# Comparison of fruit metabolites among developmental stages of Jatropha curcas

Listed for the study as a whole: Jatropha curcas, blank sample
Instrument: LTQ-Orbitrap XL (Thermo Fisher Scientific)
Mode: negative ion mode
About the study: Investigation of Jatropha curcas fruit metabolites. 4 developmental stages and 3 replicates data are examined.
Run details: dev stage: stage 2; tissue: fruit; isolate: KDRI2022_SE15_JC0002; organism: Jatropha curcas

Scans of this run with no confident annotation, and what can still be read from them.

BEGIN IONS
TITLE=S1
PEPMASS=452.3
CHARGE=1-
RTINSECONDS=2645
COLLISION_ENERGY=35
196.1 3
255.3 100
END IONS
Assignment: Ion formula probably C21H43NO7P-. A better scan would help confirm this.

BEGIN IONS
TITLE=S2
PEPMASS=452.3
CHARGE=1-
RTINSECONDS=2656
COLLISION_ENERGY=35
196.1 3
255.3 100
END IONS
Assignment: Ion formula probably C21H43NO7P-. A better scan would help confirm this.

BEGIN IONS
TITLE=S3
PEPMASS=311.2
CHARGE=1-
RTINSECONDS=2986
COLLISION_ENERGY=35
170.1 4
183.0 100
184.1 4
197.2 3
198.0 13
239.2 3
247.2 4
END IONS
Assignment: [M-H]- of C17H28O3S; a weak lead is C11-LAS, CCCCCCC(CCCC)c1ccc(S(=O)(=O)O)cc1 or something close to it. (p = 0.55).
Possible structures for C17H28O3S [M-H]- (probability): C11-LAS, CCCCCCC(CCCC)c1ccc(S(=O)(=O)O)cc1, p=10%; other, p=90%
